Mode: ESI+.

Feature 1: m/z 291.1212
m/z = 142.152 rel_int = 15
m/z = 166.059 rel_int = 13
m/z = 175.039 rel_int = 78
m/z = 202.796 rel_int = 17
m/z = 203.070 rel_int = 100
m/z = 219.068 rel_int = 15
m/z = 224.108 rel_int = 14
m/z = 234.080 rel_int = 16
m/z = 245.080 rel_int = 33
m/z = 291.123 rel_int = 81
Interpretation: Likely formula C16H18O5 ([M+H]+, ion C16H19O5+). Retention 4.0 min.
Ranked candidates for C16H18O5 [M+H]+: CCOC1c2c(ccc3ccc(=O)oc23)OC(C)(C)C1O (0.29); other (0.71)
Peak formulas, by exact mass: 175.039 = C10H7O3+; 203.070 = C12H11O3+ loss of C4H8O2; 245.080 = C14H13O4+ loss of C2H6O; 291.123 = C16H19O5+ (precursor)

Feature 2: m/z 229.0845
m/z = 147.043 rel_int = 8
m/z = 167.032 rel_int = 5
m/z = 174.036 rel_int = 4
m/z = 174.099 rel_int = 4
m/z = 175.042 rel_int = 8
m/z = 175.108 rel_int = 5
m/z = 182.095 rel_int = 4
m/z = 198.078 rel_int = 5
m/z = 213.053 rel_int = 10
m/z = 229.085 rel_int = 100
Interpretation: Best ion formula, uncertain: C14H13O3+. Retention 4.0 min.

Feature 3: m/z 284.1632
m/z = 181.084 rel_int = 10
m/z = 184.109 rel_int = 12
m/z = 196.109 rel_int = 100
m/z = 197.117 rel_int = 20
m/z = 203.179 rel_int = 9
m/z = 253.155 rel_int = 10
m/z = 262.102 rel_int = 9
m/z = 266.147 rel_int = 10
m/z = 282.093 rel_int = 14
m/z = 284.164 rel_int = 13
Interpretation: Composition C18H22NO2+; not identified further. A better scan would help confirm this. Retention 4.1 min.
Peak formulas, by exact mass: 196.109 = C14H14N+ loss of C4H8O2; 284.164 = C18H22NO2+ (precursor)

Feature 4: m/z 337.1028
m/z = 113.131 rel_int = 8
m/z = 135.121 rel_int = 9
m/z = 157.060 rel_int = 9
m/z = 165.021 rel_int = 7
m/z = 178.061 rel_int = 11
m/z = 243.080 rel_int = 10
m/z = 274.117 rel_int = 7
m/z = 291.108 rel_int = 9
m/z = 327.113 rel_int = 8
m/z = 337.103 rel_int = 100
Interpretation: Best ion formula, uncertain: C18H18NaO5+. A better scan would help confirm this. Retention 4.1 min.

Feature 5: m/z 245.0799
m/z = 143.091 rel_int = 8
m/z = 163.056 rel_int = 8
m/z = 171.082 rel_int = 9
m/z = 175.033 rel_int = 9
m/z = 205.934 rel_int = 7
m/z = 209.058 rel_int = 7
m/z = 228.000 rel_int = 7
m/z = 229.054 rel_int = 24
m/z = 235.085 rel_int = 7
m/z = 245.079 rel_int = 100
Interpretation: Best ion formula, uncertain: C14H13O4+. A better scan would help confirm this. Retention 4.1 min.

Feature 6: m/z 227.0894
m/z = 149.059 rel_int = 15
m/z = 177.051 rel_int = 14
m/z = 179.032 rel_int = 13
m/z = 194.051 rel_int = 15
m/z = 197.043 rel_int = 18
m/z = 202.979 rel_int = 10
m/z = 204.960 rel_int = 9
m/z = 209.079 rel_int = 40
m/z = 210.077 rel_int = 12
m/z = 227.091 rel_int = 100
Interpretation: Composition C11H15O5+; not identified further. A better scan would help confirm this. Retention 4.1 min.

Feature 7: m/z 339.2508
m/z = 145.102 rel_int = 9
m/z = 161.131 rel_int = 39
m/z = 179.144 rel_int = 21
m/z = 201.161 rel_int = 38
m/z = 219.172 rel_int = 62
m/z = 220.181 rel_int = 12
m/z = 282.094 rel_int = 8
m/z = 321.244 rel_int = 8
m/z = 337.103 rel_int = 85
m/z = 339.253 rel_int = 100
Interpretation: Composition C20H35O4+; not identified further. A better scan would help confirm this. Retention 4.1 min.

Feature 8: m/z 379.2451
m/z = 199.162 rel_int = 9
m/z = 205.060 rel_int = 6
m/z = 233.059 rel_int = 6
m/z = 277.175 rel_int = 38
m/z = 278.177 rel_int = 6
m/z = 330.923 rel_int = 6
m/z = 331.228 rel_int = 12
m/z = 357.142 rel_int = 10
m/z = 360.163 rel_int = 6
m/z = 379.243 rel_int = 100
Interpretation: Best ion formula, uncertain: C20H36NaO5+. A better scan would help confirm this. Retention 4.2 min.

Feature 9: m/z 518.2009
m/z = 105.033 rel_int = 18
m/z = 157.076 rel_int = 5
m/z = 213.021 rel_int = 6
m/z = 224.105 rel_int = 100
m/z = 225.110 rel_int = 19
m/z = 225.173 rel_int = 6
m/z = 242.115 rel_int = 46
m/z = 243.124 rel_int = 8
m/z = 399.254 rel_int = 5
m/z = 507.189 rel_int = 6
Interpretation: Tentative formulas, best first: C25H33N3O7P+ (score 0.08, explains 72%). Retention 4.2 min.

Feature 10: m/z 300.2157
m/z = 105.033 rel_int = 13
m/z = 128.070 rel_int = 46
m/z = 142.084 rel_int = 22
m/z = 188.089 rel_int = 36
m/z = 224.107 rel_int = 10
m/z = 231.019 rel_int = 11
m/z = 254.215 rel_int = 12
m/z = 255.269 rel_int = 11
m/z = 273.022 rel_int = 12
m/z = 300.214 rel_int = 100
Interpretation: Best ion formula, uncertain: C16H30NO4+. A better scan would help confirm this. Retention 4.2 min.

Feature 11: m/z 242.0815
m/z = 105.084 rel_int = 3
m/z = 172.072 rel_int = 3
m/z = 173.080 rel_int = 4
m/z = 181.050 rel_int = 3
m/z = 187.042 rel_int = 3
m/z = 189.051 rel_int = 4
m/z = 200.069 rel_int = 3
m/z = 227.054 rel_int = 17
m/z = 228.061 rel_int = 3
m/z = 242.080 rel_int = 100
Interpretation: Best ion formula, uncertain: C14H12NO3+. Retention 4.2 min.

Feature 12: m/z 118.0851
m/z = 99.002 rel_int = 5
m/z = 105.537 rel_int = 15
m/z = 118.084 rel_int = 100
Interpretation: Composition C5H12NO2+; not identified further. A better scan would help confirm this. Retention 4.2 min.

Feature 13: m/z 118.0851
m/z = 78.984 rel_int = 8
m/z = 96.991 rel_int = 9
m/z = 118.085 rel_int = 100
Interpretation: Composition C5H12NO2+; not identified further. A better scan would help confirm this. Retention 4.3 min.

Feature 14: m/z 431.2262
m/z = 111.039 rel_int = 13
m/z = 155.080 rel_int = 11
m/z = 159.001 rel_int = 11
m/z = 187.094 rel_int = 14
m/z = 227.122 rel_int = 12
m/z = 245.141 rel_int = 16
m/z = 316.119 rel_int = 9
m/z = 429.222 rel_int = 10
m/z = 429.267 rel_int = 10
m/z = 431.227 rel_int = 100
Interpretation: Best ion formula, uncertain: C21H35O9+. A better scan would help confirm this. Retention 4.3 min.

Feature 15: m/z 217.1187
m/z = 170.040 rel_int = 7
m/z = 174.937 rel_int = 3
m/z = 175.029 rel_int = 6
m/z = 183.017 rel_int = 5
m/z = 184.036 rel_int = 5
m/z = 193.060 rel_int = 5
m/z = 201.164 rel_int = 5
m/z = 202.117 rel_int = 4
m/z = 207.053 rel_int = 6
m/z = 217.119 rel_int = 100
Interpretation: Composition C12H18NaO2+; not identified further. Another ion of the same compound would help confirm this. Retention 4.3 min.

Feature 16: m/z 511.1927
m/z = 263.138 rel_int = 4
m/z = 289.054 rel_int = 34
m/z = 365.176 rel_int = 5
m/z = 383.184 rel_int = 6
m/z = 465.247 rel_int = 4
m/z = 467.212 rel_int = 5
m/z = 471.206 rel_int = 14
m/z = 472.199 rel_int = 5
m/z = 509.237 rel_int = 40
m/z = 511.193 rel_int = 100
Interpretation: Best ion formula, uncertain: C26H32NaO9+. A better scan would help confirm this. Retention 4.3 min.

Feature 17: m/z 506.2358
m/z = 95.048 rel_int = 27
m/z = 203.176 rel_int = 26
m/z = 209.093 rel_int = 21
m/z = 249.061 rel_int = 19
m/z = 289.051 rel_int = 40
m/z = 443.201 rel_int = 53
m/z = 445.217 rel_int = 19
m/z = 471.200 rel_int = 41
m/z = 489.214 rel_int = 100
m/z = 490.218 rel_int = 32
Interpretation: Best ion formula, uncertain: C26H36NO9+. A better scan would help confirm this. Retention 4.3 min.
Peak formulas, by exact mass: 95.048 = C6H7O+; 203.176 = C15H23+; 209.093 = C15H13O+; 249.061 = C9H13O8+; 289.051 = C11H13O9+; 443.201 = C25H31O7+ loss of CH5NO2; 445.217 = C25H33O7+ loss of CH3NO2; 471.200 = C26H31O8+ loss of H2O + NH3

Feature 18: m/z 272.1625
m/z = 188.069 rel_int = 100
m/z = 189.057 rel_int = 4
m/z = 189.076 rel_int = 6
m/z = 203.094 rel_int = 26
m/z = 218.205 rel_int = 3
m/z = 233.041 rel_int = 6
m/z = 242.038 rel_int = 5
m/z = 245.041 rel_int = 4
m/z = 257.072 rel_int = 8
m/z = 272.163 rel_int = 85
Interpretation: Likely formula C17H21NO2 ([M+H]+, ion C17H22NO2+). Retention 4.3 min.
Ranked candidates for C17H21NO2 [M+H]+: COc1cccc2c(=O)cc(CCC=C(C)C)n(C)c12 (in silico) (0.19); other (0.81)
Peak formulas, by exact mass: 188.069 = C11H10NO2+ loss of C6H12; 272.163 = C17H22NO2+ (precursor)

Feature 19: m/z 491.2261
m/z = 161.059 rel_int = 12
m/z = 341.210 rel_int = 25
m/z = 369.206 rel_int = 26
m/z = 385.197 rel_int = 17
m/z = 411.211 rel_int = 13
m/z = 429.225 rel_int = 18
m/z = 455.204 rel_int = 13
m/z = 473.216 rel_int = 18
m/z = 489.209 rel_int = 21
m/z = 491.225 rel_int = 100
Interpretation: Best ion formula, uncertain: C26H35O9+. A better scan would help confirm this. Retention 4.4 min.
Peak formulas, by exact mass: 161.059 = C10H9O2+; 341.210 = C22H29O3+; 369.206 = C23H29O4+; 385.197 = C23H29O5+; 411.211 = C25H31O5+ loss of CH4O4; 429.225 = C25H33O6+ loss of CH2O3; 455.204 = C26H31O7+ loss of 2 H2O; 473.216 = C26H33O8+ loss of H2O; 491.225 = C26H35O9+ (precursor)

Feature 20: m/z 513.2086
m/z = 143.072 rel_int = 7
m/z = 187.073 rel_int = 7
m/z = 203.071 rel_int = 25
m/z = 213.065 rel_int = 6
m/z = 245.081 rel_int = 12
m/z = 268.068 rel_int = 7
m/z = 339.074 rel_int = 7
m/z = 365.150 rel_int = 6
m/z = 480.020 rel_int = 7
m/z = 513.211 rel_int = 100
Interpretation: Best ion formula, uncertain: C26H34NaO9+. Another ion of the same compound would help confirm this. Retention 4.4 min.

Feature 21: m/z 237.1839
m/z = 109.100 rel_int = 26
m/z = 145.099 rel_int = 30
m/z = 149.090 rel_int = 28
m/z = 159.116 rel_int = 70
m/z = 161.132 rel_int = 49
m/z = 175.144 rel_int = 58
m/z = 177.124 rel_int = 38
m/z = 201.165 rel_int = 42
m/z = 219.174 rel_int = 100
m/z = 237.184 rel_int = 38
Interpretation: Composition C15H25O2+; not identified further. Retention 4.4 min.

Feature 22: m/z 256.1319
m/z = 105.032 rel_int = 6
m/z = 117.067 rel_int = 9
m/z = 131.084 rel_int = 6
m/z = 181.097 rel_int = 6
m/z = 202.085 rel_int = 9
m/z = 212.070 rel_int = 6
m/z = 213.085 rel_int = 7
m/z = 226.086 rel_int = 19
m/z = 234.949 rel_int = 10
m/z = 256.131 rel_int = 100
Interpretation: Composition C16H18NO2+; not identified further. A better scan would help confirm this. Retention 4.4 min.

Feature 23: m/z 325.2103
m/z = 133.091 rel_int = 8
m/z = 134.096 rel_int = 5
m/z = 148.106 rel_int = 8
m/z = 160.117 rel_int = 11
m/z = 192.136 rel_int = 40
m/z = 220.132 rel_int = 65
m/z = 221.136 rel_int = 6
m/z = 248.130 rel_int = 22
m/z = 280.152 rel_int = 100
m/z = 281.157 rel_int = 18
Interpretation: Losses from the precursor: C2H7N to 280.152. Low-mass fragments fit 148.106 C5H14N3O2+. Retention 4.5 min.

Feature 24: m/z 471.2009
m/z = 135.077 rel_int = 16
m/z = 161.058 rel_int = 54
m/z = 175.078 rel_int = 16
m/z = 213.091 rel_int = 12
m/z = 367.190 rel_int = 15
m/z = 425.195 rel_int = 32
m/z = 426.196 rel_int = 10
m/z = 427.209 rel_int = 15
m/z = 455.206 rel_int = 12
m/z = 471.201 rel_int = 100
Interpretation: Tentatively Limonin, CC1(C)OC2CC(=O)OCC23C1CC(=O)C1(C)C3CCC2(C)C(c3ccoc3)OC(=O)C3OC321 (C26H30O8, [M+H]+). Retention 4.5 min.

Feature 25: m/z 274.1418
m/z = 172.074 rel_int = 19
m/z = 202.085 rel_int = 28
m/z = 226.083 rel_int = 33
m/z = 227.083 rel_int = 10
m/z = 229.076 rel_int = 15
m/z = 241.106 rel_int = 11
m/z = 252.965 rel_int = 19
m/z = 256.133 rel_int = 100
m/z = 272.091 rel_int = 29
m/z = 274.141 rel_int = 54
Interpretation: Likely formula C16H19NO3 ([M+H]+, ion C16H20NO3+). A better scan would help confirm this. Retention 4.5 min.
Ranked candidates for C16H19NO3 [M+H]+: COc1c(C=CC(C)(C)O)c(=O)n(C)c2ccccc12 (0.40); other (0.60)
Peak formulas, by exact mass: 172.074 = C11H10NO+; 202.085 = C12H12NO2+ loss of C4H8O; 226.083 = C14H12NO2+ loss of C2H8O; 256.133 = C16H18NO2+ loss of H2O; 274.141 = C16H20NO3+ (precursor)

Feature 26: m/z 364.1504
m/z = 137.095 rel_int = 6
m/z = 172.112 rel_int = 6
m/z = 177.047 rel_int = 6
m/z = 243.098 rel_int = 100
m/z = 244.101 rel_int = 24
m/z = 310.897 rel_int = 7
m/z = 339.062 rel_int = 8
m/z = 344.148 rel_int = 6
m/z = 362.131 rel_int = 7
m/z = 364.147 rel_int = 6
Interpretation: Best ion formula, uncertain: C20H23NNaO4+. A better scan would help confirm this. Retention 4.5 min.
Peak formulas, by exact mass: 137.095 = C9H13O+; 172.112 = C12H14N+; 364.147 = C20H23NNaO4+ (precursor)

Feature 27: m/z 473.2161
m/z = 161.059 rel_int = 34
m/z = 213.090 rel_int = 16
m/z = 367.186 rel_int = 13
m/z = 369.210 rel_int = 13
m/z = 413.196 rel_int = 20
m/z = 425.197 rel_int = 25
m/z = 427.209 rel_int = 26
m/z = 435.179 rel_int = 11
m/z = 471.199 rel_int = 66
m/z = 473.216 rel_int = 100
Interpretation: Best ion formula, uncertain: C26H33O8+. Retention 4.5 min.
Ranked candidates for C26H32O8 [M+H]+: CC1(C)OC2CC(=O)OCC23C1CC(O)C1(C)C3CCC2(C)C(c3ccoc3)OC(=O)C3OC321 (0.20); Isoobacunoic acid, CC1(C)OC(CC(=O)O)C2(C)C1CC(=O)C1(C)C2CCC2(C)C(c3ccoc3)OC(=O)C3OC321 (0.06); other (0.74)
Peak formulas, by exact mass: 161.059 = C10H9O2+; 213.090 = C14H13O2+; 367.186 = C23H27O4+; 413.196 = C24H29O6+ loss of C2H4O2; 427.209 = C25H31O6+ loss of CH2O2; 473.216 = C26H33O8+ (precursor)

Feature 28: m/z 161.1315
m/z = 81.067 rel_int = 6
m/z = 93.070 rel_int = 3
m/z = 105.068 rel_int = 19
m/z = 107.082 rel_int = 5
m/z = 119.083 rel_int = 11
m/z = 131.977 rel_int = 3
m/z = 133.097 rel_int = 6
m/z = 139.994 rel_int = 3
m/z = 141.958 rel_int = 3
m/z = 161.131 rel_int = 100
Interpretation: Composition C12H17+; not identified further. A better scan would help confirm this. Retention 4.6 min.

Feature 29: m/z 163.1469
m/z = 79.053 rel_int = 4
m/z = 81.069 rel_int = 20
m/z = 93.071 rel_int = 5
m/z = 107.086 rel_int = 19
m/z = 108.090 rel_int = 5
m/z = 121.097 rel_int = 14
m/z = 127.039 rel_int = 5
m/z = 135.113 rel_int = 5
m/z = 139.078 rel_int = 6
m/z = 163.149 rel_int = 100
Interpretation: Low-mass fragments fit 93.071 C7H9+. Retention 4.6 min.

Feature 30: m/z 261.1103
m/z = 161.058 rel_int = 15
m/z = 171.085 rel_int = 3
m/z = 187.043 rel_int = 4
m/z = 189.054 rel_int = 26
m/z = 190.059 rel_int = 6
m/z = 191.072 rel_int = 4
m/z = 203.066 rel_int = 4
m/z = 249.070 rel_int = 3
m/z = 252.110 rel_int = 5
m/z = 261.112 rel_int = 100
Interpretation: Composition C15H17O4+; not identified further. A better scan would help confirm this. Retention 4.6 min.

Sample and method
Organism: Citrus sinensis
Acquired on: maXis 4G
Preparation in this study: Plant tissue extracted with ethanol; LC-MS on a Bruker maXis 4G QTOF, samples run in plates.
Sample: hlb disease rating: 3; strain: Valencia; material: Leaf; genotype: rootstock: Swingle
Dataset: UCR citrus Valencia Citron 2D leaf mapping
